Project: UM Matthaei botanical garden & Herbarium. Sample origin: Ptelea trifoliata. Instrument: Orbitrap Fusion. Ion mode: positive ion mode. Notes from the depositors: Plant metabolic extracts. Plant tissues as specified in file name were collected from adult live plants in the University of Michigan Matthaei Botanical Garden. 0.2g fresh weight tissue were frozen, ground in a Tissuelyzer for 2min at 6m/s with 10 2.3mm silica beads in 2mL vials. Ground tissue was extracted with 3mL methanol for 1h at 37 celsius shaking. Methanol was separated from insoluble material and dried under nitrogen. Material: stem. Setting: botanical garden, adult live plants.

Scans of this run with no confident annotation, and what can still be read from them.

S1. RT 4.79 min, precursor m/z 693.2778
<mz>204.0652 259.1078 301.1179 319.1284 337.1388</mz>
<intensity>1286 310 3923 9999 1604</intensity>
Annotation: Ion formula probably C35H41N4O11+. Likely class: Tetrapyrroles and derivatives. Confidence 0.74.
Peaks:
- 204.0652 = C11H10NO3+
- 301.1179 = C16H17N2O4+
- 319.1284 = C16H19N2O5+
- 337.1388 = C16H21N2O6+

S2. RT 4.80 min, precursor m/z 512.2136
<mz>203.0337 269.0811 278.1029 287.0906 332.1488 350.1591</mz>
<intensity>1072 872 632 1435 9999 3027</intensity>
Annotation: Likely formula C24H33NO11 ([M+H]+, ion C24H34NO11+). Confidence 0.85.
Peaks:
- 203.0337 = C11H7O4+
- 269.0811 = C16H13O4+
- 278.1029 = C14H16NO5+
- 287.0906 = C16H15O5+
- 332.1488 = C18H22NO5+
- 350.1591 = C18H24NO6+

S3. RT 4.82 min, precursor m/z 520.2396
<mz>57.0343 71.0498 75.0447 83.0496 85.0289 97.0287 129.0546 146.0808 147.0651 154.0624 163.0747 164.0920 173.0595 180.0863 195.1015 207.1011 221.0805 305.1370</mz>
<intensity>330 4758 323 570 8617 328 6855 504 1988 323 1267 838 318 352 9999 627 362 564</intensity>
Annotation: Tentatively C=CCc1cc(OC)c(OC2OC(COC3OC(C)C(O)C(O)C3O)C(O)C(O)C2O)c(OC)c1 or a related isomer (C23H34O12, [M+NH4]+). Likely class: Organooxygen compounds. Confidence 0.52.
Ranked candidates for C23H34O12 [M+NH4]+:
- C=CCc1cc(OC)c(OC2OC(COC3OC(C)C(O)C(O)C3O)C(O)C(O)C2O)c(OC)c1 (0.38)
- none of these (0.62)
Peaks:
- 71.0498 = C4H7O+
- 83.0496 = C5H7O+
- 85.0289 = C4H5O2+
- 129.0546 = C6H9O3+
- 147.0651 = C6H11O4+
- 163.0747 = C10H11O2+
- 164.0920 = C6H14NO4+
- 195.1015 = C11H15O3+
- 207.1011 = C12H15O3+

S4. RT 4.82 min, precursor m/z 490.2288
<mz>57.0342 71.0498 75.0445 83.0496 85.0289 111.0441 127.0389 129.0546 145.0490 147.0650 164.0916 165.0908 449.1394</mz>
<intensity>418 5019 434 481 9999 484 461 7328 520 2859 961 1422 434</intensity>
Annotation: Tentatively Eugenol rutinoside, C=CCc1ccc(OC2OC(COC3OC(C)C(O)C(O)C3O)C(O)C(O)C2O)c(OC)c1 or a related isomer (C22H32O11, [M+NH4]+). Confidence 0.52.
Ranked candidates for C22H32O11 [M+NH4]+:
- Eugenol rutinoside, C=CCc1ccc(OC2OC(COC3OC(C)C(O)C(O)C3O)C(O)C(O)C2O)c(OC)c1 (0.35)
- none of these (0.65)
Peaks:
- 57.0342 = C3H5O+
- 71.0498 = C4H7O+
- 75.0445 = C3H7O2+
- 83.0496 = C5H7O+
- 85.0289 = C4H5O2+
- 111.0441 = C6H7O2+
- 127.0389 = C6H7O3+
- 129.0546 = C6H9O3+
- 145.0490 = C6H9O4+
- 147.0650 = C6H11O4+
- 164.0916 = C6H14NO4+
- 165.0908 = C10H13O2+

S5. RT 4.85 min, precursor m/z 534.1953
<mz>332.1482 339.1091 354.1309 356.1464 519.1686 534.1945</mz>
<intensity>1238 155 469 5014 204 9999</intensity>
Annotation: Likely formula C24H33NO11 ([M+Na]+, ion C24H33NNaO11+). Another ion of the same compound would help confirm this. Confidence 0.88.
Peaks:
- 354.1309 = C18H21NNaO5+
- 356.1464 = C18H23NNaO5+
- 534.1945 = C24H33NNaO11+ precursor

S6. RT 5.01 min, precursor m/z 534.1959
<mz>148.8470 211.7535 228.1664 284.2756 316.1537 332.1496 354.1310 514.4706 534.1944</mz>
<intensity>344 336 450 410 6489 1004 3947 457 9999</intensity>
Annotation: Ion formula probably C24H33NNaO11+. Another ion of the same compound would help confirm this. Confidence 0.65.
Peaks:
- 332.1496 = C18H22NO5+
- 354.1310 = C18H21NNaO5+
- 534.1944 = C24H33NNaO11+ precursor

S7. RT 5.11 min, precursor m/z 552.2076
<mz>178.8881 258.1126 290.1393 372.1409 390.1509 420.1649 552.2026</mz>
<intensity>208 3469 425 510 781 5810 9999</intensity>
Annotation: Precursor loses C5H8O4 to 420.1649. Candidate ion formulas, none certain: C26H34NO12+ (score 0.80, explains 80%). Assuming C26H34NO12+: peaks explained: 420.1649 C21H26NO8+, 290.1393 C16H20NO4+, 258.1126 C15H16NO3+.

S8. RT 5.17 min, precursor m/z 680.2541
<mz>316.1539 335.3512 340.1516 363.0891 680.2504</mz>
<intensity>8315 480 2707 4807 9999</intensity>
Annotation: Likely formula C30H43NO15 ([M+Na]+, ion C30H43NNaO15+). A better scan would help confirm this. Confidence 0.87.
Ranked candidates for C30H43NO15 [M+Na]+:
- CC(CCc1ccc(O)c(O)c1)NCCc1ccc(OC(=O)C(O)C(O)C(OC2OC(CO)C(O)C(O)C2O)C(O)CO)c(O)c1 (0.11)
- OCC1OC(CO)(OC2OC(COC3OC(C(C#Cc4ccccc4)N4CCCC4)C(O)C(O)C3O)C(O)C(O)C2O)C(O)C1O (0.10)
- none of these (0.79)
Peaks:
- 316.1539 = C18H22NO4+
- 340.1516 = C18H23NNaO4+
- 363.0891 = C12H20NaO11+
- 680.2504 = C30H43NNaO15+ precursor

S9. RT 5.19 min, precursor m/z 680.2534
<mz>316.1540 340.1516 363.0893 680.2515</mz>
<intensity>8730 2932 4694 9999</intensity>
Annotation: Likely formula C30H43NO15 ([M+Na]+, ion C30H43NNaO15+). A better scan would help confirm this. Confidence 0.88.
Ranked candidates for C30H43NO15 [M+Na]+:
- CC(CCc1ccc(O)c(O)c1)NCCc1ccc(OC(=O)C(O)C(O)C(OC2OC(CO)C(O)C(O)C2O)C(O)CO)c(O)c1 (0.11)
- OCC1OC(CO)(OC2OC(COC3OC(C(C#Cc4ccccc4)N4CCCC4)C(O)C(O)C3O)C(O)C(O)C2O)C(O)C1O (0.10)
- none of these (0.79)
Peaks:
- 316.1540 = C18H22NO4+
- 340.1516 = C18H23NNaO4+
- 363.0893 = C12H20NaO11+
- 680.2515 = C30H43NNaO15+ precursor

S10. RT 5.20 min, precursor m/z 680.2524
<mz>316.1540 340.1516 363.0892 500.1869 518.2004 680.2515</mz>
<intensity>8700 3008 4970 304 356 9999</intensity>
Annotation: Likely formula C30H43NO15 ([M+Na]+, ion C30H43NNaO15+). A better scan would help confirm this. Confidence 0.88.
Ranked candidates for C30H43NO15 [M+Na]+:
- CC(CCc1ccc(O)c(O)c1)NCCc1ccc(OC(=O)C(O)C(O)C(OC2OC(CO)C(O)C(O)C2O)C(O)CO)c(O)c1 (0.11)
- OCC1OC(CO)(OC2OC(COC3OC(C(C#Cc4ccccc4)N4CCCC4)C(O)C(O)C3O)C(O)C(O)C2O)C(O)C1O (0.10)
- none of these (0.79)
Peaks:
- 316.1540 = C18H22NO4+
- 340.1516 = C18H23NNaO4+
- 363.0892 = C12H20NaO11+
- 518.2004 = C24H33NNaO10+
- 680.2515 = C30H43NNaO15+ precursor

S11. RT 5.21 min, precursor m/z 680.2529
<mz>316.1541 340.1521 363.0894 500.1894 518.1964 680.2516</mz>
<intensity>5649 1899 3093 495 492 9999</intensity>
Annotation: Likely formula C30H43NO15 ([M+Na]+, ion C30H43NNaO15+). A better scan would help confirm this. Confidence 0.89.
Ranked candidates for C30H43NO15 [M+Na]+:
- CC(CCc1ccc(O)c(O)c1)NCCc1ccc(OC(=O)C(O)C(O)C(OC2OC(CO)C(O)C(O)C2O)C(O)CO)c(O)c1 (0.11)
- OCC1OC(CO)(OC2OC(COC3OC(C(C#Cc4ccccc4)N4CCCC4)C(O)C(O)C3O)C(O)C(O)C2O)C(O)C1O (0.10)
- none of these (0.79)
Peaks:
- 316.1541 = C18H22NO4+
- 340.1521 = C18H23NNaO4+
- 363.0894 = C12H20NaO11+
- 500.1894 = C24H31NNaO9+
- 680.2516 = C30H43NNaO15+ precursor

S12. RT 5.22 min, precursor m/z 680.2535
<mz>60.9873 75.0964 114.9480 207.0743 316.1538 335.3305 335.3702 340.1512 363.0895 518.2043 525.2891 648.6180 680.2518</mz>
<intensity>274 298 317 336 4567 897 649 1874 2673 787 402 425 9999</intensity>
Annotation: Likely formula C30H43NO15 ([M+Na]+, ion C30H43NNaO15+). A better scan would help confirm this. Confidence 0.90.
Ranked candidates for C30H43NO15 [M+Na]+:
- CC(CCc1ccc(O)c(O)c1)NCCc1ccc(OC(=O)C(O)C(O)C(OC2OC(CO)C(O)C(O)C2O)C(O)CO)c(O)c1 (0.11)
- OCC1OC(CO)(OC2OC(COC3OC(C(C#Cc4ccccc4)N4CCCC4)C(O)C(O)C3O)C(O)C(O)C2O)C(O)C1O (0.10)
- none of these (0.79)
Peaks:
- 340.1512 = C18H23NNaO4+
- 363.0895 = C12H20NaO11+
- 680.2518 = C30H43NNaO15+ precursor

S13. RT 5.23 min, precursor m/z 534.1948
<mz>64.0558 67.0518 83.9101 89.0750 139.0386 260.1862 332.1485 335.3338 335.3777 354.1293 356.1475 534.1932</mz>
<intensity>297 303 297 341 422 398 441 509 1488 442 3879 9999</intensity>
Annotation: Likely formula C24H33NO11 ([M+Na]+, ion C24H33NNaO11+). Another ion of the same compound would help confirm this. Confidence 0.87.
Peaks:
- 139.0386 = C7H7O3+
- 260.1862 = C13H26NO4+
- 354.1293 = C15H23NaO8+•
- 356.1475 = C18H23NNaO5+
- 534.1932 = C24H33NNaO11+ precursor

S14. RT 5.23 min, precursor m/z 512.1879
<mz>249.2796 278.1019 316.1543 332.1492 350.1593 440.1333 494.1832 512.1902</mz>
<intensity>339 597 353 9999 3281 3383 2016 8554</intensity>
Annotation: Candidate ion formulas, none certain: C20H35NO12P+ (score 0.22, explains 80%).

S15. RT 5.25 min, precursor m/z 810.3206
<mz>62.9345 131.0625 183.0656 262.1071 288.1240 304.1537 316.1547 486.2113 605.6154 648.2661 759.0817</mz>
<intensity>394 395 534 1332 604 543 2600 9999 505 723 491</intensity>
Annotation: Ion formula probably C38H52NO18+. A better scan would help confirm this. Confidence 0.60.
Peaks:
- 183.0656 = C9H11O4+
- 262.1071 = C14H16NO4+
- 288.1240 = C16H18NO4+
- 304.1537 = C17H22NO4+
- 316.1547 = C18H22NO4+
- 486.2113 = C26H32NO8+
- 648.2661 = C32H42NO13+

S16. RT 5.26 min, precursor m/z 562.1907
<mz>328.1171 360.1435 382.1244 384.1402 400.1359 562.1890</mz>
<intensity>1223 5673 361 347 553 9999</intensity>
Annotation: Candidate ion formulas, none certain: C25H33NNaO12+ (score 0.26, explains 100%).

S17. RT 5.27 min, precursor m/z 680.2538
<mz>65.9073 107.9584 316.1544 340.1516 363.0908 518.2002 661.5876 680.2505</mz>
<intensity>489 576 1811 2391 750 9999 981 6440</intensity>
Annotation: Likely formula C30H43NO15 ([M+Na]+, ion C30H43NNaO15+). A better scan would help confirm this. Confidence 0.90.
Ranked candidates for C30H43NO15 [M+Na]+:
- CC(CCc1ccc(O)c(O)c1)NCCc1ccc(OC(=O)C(O)C(O)C(OC2OC(CO)C(O)C(O)C2O)C(O)CO)c(O)c1 (0.11)
- OCC1OC(CO)(OC2OC(COC3OC(C(C#Cc4ccccc4)N4CCCC4)C(O)C(O)C3O)C(O)C(O)C2O)C(O)C1O (0.10)
- none of these (0.79)
Peaks:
- 316.1544 = C18H22NO4+
- 340.1516 = C18H23NNaO4+
- 518.2002 = C24H33NNaO10+
- 680.2505 = C30H43NNaO15+ precursor

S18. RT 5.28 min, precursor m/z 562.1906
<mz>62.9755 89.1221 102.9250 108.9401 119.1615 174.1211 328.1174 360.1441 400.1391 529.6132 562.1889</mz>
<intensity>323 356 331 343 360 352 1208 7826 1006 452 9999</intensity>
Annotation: Precursor loses C6H10O5 to 400.1391. Candidate ion formulas, none certain: C27H32NO12+ (score 0.17, explains 54%).

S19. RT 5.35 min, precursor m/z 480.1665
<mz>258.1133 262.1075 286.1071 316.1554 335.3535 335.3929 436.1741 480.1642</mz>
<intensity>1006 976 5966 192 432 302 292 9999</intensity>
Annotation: Ion formula probably C26H26NO8+. A better scan would help confirm this. Confidence 0.74.
Peaks:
- 258.1133 = C15H16NO3+
- 262.1075 = C14H16NO4+
- 286.1071 = C16H16NO4+
- 436.1741 = C25H26NO6+ (loss of CO2)
- 480.1642 = C26H26NO8+ precursor

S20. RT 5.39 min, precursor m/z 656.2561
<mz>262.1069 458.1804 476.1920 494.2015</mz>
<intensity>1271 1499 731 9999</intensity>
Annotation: Likely formula C30H41NO15 ([M+H]+, ion C30H42NO15+). Confidence 0.77.
Peaks:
- 262.1069 = C14H16NO4+
- 458.1804 = C24H28NO8+
- 476.1920 = C24H30NO9+
- 494.2015 = C24H32NO10+

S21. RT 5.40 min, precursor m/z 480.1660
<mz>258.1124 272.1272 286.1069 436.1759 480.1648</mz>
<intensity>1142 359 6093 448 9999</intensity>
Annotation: Ion formula probably C26H26NO8+. A better scan would help confirm this. Confidence 0.75.
Peaks:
- 258.1124 = C15H16NO3+
- 272.1272 = C16H18NO3+
- 286.1069 = C16H16NO4+
- 436.1759 = C25H26NO6+ (loss of CO2)
- 480.1648 = C26H26NO8+ precursor

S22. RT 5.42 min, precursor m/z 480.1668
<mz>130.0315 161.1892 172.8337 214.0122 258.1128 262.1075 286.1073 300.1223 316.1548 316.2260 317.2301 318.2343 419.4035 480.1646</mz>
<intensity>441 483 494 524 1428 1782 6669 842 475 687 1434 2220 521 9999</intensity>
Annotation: Ion formula probably C26H26NO8+. Confidence 0.76.
Peaks:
- 258.1128 = C15H16NO3+
- 262.1075 = C14H16NO4+
- 286.1073 = C16H16NO4+
- 300.1223 = C17H18NO4+
- 316.1548 = C18H22NO4+
- 480.1646 = C26H26NO8+ precursor

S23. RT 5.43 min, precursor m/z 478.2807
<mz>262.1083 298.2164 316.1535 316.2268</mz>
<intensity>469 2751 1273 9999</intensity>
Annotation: Likely formula C26H39NO7 ([M+H]+, ion C26H40NO7+). Confidence 0.82.
Peaks:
- 262.1083 = C14H16NO4+
- 298.2164 = C20H28NO+
- 316.1535 = C18H22NO4+
- 316.2268 = C20H30NO2+

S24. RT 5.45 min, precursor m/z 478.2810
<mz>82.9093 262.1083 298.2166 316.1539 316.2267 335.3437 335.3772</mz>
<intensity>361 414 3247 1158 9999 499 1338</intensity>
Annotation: Likely formula C26H39NO7 ([M+H]+, ion C26H40NO7+). Confidence 0.82.
Peaks:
- 262.1083 = C14H16NO4+
- 298.2166 = C20H28NO+
- 316.1539 = C18H22NO4+
- 316.2267 = C20H30NO2+

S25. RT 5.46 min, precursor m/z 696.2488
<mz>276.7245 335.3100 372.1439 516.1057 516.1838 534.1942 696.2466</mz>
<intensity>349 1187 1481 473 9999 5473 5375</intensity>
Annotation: Ion formula probably C32H42NO16+. A better scan would help confirm this. Confidence 0.64.
Peaks:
- 372.1439 = C20H22NO6+
- 516.1838 = C23H32O13+•
- 534.1942 = C23H34O14+•
- 696.2466 = C32H42NO16+ precursor
